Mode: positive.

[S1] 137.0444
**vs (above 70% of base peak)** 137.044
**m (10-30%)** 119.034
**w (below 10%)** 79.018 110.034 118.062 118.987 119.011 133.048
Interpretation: Ion formula probably C5H5N4O+. May be an in-source fragment. (p = 0.77). Retention time: 63 s.
Peaks: 110.034: C4H4N3O+; 119.034: C5H3N4+; 137.044: C5H5N4O+ (precursor)

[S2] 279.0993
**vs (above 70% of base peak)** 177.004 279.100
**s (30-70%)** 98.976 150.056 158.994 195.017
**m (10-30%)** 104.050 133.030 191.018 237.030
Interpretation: Ion formula C10H19N2O5S+; adduct and structure open. This scan alone may not settle the call. Retention time: 75 s.

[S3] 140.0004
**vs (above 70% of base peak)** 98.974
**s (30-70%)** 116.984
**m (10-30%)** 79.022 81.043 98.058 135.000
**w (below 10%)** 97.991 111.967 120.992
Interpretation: Reads as inorganic or metal-containing ion. (p = 0.80). Retention time: 77 s.

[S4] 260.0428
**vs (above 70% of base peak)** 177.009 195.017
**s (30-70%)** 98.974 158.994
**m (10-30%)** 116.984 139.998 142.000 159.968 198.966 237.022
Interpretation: Likely calcium adduct ion: CaC8H14NO6+. This scan alone may not settle the call. (p = 0.93). Retention time: 101 s.

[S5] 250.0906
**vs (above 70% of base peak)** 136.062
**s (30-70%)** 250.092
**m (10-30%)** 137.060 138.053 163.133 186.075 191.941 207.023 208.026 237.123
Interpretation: Ion formula probably C10H12N5O3+. This scan alone may not settle the call. (p = 0.83). Retention time: 102 s.
Peaks: 136.062: C7H8N2O+•; 138.053: C7H8NO2+; 186.075: C9H8N5+; 250.092: C10H12N5O3+ (precursor)
Possible structures for C10H11N5O3 [M+H]+ (probability): Nc1ncnc2c1ncn2C1OC(CO)C=C1O (0.07); Nc1ncnc2c1ncn2C1C=C(O)C(CO)O1 (in silico) (0.04); none of these (0.89)

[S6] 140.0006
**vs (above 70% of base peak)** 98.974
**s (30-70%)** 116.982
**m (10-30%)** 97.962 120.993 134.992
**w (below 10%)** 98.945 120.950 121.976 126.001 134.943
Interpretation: Reads as inorganic or metal-containing ion. (p = 0.80). Retention time: 107 s.

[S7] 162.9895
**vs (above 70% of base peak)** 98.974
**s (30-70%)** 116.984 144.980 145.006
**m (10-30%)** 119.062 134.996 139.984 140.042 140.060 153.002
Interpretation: Reads as inorganic or metal-containing ion. (p = 0.80). Retention time: 108 s.

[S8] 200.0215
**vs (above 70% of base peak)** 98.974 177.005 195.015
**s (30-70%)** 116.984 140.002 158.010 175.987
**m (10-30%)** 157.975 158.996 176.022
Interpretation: Likely calcium adduct ion: CaC6H10NO4+. (p = 0.97). Retention time: 121 s.

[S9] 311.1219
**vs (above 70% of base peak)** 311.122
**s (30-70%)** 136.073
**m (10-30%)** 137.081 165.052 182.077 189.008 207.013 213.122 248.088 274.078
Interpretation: [M+H]+ of C14H18N2O6; probably Glutamyltyrosine, NC(CCC(=O)NC(Cc1ccc(O)cc1)C(=O)O)C(=O)O or a near isomer. Retention time: 125 s.

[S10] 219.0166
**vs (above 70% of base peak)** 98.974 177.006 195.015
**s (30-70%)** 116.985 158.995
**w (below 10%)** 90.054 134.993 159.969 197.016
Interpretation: Reads as metal adduct ion. (p = 0.79). Retention time: 134 s.

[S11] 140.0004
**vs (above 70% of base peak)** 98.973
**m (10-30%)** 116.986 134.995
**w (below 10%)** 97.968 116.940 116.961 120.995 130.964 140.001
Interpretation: Reads as inorganic or metal-containing ion. (p = 0.80). Retention time: 142 s.

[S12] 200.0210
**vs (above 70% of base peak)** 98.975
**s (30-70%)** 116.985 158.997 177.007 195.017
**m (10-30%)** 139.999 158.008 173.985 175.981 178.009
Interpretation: Likely calcium adduct ion: CaC6H10NO4+. (p = 0.97). Retention time: 160 s.

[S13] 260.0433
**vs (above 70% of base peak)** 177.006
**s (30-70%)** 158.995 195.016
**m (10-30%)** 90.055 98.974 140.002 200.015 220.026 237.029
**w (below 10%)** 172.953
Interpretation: Likely calcium adduct ion: CaC8H14NO6+. (p = 0.95). Retention time: 169 s.

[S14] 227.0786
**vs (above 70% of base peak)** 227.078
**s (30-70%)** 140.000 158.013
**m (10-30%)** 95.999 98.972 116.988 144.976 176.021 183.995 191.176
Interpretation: Ion formula C11H12N2NaO2+; adduct and structure open. This ion alone may not settle the call. Some main peaks are unassigned, so the spectrum may be mixed. Retention time: 173 s.

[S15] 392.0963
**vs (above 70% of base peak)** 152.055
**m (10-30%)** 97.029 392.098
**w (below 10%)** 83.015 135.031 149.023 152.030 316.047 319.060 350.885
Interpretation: C12H19N5O8P+; most likely C12H18N5O8P as [M+H]+. No structure assigned. This scan alone may not settle the call. (p = 0.86). Retention time: 177 s.
Peaks: 149.023: C8H5O3+
Possible structures for C12H18N5O8P [M+H]+ (probability): CCOP(=O)(O)OCC1OC(n2cnc3c(=O)[nH]c(N)nc32)C(O)C1O (in silico) (0.04); CCOP(=O)(O)OC1C(CO)OC(n2cnc3c(=O)[nH]c(N)nc32)C1O (0.03); CCC1(n2cnc3c(=O)[nH]c(N)nc32)OC(CO)C(OP(=O)(O)O)C1O (0.03); none of these (0.90)

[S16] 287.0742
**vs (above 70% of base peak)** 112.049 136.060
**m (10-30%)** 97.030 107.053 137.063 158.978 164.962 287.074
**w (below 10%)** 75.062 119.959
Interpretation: By mass alone: 112.049 C4H6N3O+. No formula scored well. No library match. Retention time: 182 s.

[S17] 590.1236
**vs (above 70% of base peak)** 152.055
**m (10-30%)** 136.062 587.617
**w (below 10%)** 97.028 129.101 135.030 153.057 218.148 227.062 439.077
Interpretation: C19H25N7O13P+; most likely C19H24N7O13P as [M+H]+. No structure assigned. Likely class: Purine nucleotides. (p = 0.77). Retention time: 190 s.
Peaks: 97.028: C5H5O2+; 129.101: C6H13N2O+; 152.055: C5H6N5O+; 218.148: C9H20N3O3+
Possible structures for C19H24N7O13P [M+H]+ (probability): N=c1nc(O)c2ncn(C3OC(COP(=O)(O)OC4C(O)C(CO)OC4n4ccc(O)nc4=O)C(O)C3O)c2[nH]1 (0.14); Nc1nc2c(ncn2C2OC(CO)C(OP(=O)(O)OCC3OC(n4ccc(=O)[nH]c4=O)C(O)C3O)C2O)c(=O)[nH]1 (0.11); Nc1nc2c(ncn2C2OC(COP(=O)(O)OC3C(CO)OC(n4ccc(=O)[nH]c4=O)C3O)C(O)C2O)c(=O)[nH]1 (0.10); Nc1nc2c(ncn2C2OC(CO)C(O)C2OP(=O)(O)OC2C(O)C(CO)OC2n2ccc(=O)[nH]c2=O)c(=O)[nH]1 (0.07); Nc1nc2c(ncn2C2OC(COP(=O)(O)OCC3OC(n4ccc(=O)[nH]c4=O)C(O)C3O)C(O)C2O)c(=O)[nH]1 (0.07); none of these (0.51)

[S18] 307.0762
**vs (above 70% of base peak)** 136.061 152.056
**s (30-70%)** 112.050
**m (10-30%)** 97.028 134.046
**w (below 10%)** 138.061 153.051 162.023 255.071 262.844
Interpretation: By mass alone: 97.028 C5H5O2+. No formula scored well. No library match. Retention time: 191 s.

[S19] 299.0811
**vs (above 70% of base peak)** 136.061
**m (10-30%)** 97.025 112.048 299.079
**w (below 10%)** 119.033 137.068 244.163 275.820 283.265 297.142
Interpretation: Ion formula probably C12H11N8S+. (p = 0.53). Retention time: 193 s.
Peaks: 119.033: C5H3N4+; 136.061: C5H6N5+; 299.079: C12H11N8S+ (precursor)

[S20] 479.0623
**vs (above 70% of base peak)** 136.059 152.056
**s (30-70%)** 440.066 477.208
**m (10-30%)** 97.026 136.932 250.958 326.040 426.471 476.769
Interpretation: No formula scored well. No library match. Retention time: 195 s.

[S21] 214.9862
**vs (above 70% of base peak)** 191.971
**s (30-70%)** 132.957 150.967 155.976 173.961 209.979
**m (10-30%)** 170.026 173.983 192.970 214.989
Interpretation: Reads as inorganic or metal-containing ion. (p = 0.80). Retention time: 197 s.

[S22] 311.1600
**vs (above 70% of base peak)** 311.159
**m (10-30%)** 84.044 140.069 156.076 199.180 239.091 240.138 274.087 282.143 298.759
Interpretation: Ion formula probably C15H23N2O5+. This spectrum alone may not be enough to confirm it. Retention time: 207 s.

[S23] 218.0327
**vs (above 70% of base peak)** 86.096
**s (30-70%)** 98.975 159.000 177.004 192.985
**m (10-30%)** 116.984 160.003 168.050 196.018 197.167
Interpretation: No formula scored well. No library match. Retention time: 219 s.

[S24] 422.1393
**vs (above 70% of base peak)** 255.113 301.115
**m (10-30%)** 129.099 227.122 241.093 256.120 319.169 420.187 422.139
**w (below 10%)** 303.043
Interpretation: No formula scored well. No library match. Retention time: 220 s.

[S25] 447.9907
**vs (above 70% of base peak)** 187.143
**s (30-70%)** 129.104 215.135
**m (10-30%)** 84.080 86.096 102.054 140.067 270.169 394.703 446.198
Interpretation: By mass alone: 102.054 C4H8NO2+, 86.096 C5H12N+, 84.080 C5H10N+. Possible markers: 86.096 (leucine or isoleucine immonium), 84.080 (lysine or pipecolate immonium). No formula scored well. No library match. Retention time: 221 s.

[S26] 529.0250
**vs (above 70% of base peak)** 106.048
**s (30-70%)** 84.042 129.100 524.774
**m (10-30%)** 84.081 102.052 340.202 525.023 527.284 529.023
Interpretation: By mass alone: 106.048 C3H8NO3+, 84.081 C5H10N+. Possible markers: 84.081 (lysine or pipecolate immonium). No formula scored well. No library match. Retention time: 221 s.

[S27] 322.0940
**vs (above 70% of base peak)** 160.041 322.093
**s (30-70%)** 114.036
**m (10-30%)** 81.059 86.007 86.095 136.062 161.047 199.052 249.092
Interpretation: Mass differences fit C6H10O5 to 160.041. By mass alone: 86.095 C5H12N+. Possible markers: 86.095 (leucine or isoleucine immonium). No formula scored well. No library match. Retention time: 222 s.

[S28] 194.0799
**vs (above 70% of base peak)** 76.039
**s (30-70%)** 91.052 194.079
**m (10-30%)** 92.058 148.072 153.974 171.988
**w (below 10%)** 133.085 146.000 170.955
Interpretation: [M+H]+ of C10H11NO3; a weak lead is Phenylacetylglycine, O=C(O)CNC(=O)Cc1ccccc1 or something close to it. (p = 0.57). Retention time: 224 s.
Peaks: 76.039: C2H6NO2+; 91.052: C7H7+; 194.079: C10H12NO3+ (precursor)
Possible structures for C10H11NO3 [M+H]+ (probability): Phenylacetylglycine, O=C(O)CNC(=O)Cc1ccccc1 (0.42); none of these (0.58)

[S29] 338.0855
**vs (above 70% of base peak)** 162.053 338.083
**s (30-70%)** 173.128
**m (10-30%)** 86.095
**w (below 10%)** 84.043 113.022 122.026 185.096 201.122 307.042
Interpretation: C15H16NO8+; most likely C15H15NO8 as [M+H]+. No structure assigned. Likely class: Organooxygen compounds. (p = 0.74). Retention time: 225 s.
Peaks: 84.043: C4H6NO+; 113.022: C5H5O3+; 162.053: C9H8NO2+; 185.096: C13H13O+; 307.042: C14H11O8+; 338.083: C15H16NO8+ (precursor)

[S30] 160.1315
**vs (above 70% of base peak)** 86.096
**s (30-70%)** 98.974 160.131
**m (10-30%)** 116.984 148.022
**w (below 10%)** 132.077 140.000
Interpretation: Ion formula C8H18NO2+; adduct and structure open. Retention time: 225 s.

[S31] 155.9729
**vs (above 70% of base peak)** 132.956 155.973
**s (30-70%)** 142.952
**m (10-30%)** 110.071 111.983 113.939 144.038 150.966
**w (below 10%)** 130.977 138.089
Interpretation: Reads as inorganic or metal-containing ion. (p = 0.80). Retention time: 229 s.

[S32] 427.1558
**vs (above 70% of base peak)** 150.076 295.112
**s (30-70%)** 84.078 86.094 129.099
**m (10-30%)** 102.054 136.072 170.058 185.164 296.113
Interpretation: Ion formula probably C16H23N6O8+. (p = 0.56). Retention time: 231 s.
Peaks: 102.054: C4H8NO2+; 136.072: C3H10N3O3+; 170.058: C11H8NO+; 295.112: C11H15N6O4+
Possible structures for C16H22N6O8 [M+H]+ (probability): CC(O)C(NC(=O)N(C)c1ncnc2c1ncn2C1OC(CO)C(O)C1O)C(=O)O (0.39); none of these (0.61)

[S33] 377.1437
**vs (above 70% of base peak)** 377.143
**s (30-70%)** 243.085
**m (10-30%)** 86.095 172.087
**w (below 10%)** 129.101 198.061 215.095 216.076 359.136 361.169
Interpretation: [M+H]+ of C17H20N4O6; best candidate, uncertain: Riboflavin, Cc1cc2nc3c(=O)[nH]c(=O)nc-3n(CC(O)C(O)C(O)CO)c2cc1C. Likely class: Pteridines and derivatives. (p = 0.64). Retention time: 237 s.
Peaks: 86.095: C5H12N+; 129.101: C6H13N2O+; 198.061: C8H10N2O4+•; 377.143: C17H21N4O6+ (precursor)
Possible structures for C17H20N4O6 [M+H]+ (probability): Riboflavin, Cc1cc2nc3c(=O)[nH]c(=O)nc-3n(CC(O)C(O)C(O)CO)c2cc1C (0.64); Cc1cc2nc3[nH]c(=O)n(CC(O)C(O)C(O)CO)c(=O)c3nc2cc1C (0.10); Cc1cc2nc(-c3nnco3)c(=O)n(CC(O)C(O)C(O)CO)c2cc1C (0.08); Cc1cccc2c1nc1c(=O)n(C)c(=O)nc-1n2CC(O)C(O)C(O)CO (0.06); Cc1cc2nc3c(=O)[nH]c(=O)[nH]c3nc2cc1CCC(O)C(O)C(O)CO (0.05); none of these (0.07)

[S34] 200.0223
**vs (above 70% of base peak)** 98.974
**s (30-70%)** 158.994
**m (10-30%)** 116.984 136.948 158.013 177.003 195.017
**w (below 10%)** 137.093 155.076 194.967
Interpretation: Likely calcium adduct ion: CaC6H10NO4+. (p = 0.97). Retention time: 238 s.

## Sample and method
Organism: Mus musculus
Acquired on: Bruker impact HD (Q-TOF)
Preparation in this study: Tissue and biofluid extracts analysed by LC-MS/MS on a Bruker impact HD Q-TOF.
Run details: time: embryonic day 17.5
Data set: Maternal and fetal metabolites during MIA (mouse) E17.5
